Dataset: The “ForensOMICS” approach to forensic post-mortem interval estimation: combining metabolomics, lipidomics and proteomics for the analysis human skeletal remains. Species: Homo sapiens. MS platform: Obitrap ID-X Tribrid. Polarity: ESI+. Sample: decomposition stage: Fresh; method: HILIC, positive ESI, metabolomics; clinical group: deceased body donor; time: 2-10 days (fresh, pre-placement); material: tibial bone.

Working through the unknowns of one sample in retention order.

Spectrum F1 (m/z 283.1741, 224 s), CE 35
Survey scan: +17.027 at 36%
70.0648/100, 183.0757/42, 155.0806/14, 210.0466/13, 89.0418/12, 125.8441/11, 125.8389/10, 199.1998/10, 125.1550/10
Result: Formula: undetermined. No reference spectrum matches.

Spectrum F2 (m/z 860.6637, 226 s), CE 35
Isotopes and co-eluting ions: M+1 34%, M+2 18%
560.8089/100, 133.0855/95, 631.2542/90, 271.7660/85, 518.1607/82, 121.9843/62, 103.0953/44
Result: Tentative composition C44H94NO14+. This scan alone may not settle the call. Much of the strong signal is not assigned to this ion.

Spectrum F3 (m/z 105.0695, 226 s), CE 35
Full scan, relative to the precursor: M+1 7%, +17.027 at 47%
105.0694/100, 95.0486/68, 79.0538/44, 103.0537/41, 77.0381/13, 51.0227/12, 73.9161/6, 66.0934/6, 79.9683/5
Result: Ion formula C8H9+; adduct and structure open.

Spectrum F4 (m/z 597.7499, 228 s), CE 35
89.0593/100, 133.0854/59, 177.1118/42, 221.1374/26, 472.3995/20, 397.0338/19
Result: Formula: undetermined. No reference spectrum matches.

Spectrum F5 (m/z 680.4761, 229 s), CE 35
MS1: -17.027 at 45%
495.2649/100 C30H40O4P+, 663.4518/76 C42H64O4P+ loss of NH3, 439.2025/51 C26H32O4P+, 607.3884/51 C38H56O4P+ loss of C4H11N, 89.0592/34, 383.1405/29, 551.3273/28 C34H48O4P+, 87.0437/22, 133.0853/19, 327.0768/16 C18H16O4P+
Result: Ion C42H67NO4P+, likely [M+NH4]+ of C42H63O4P; structure open. Likely class: Organic phosphoric acids and derivatives.
Ranked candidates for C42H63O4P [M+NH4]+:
Tris(2,4-di-tert-butylphenyl)phosphate, CC(C)(C)c1ccc(OP(=O)(Oc2ccc(C(C)(C)C)cc2C(C)(C)C)Oc2ccc(C(C)(C)C)cc2C(C)(C)C)c(C(C)(C)C)c1 30%
something else 70%

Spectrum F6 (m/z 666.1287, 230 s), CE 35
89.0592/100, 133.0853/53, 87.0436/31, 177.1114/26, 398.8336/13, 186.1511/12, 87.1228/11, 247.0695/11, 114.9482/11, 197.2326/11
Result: Formula: undetermined. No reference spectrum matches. The spectrum may be mixed.

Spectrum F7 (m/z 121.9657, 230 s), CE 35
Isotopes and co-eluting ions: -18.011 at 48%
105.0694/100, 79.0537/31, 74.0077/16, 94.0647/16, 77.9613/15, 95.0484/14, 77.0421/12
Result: Formula: undetermined. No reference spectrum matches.

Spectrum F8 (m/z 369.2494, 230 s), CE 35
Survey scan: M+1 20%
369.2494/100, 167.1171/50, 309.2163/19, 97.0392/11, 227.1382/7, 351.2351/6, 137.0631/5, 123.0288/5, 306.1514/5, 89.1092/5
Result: Candidate ion formulas, none certain: C16H38N2O5P+ (score 0.21, explains 51%). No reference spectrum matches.
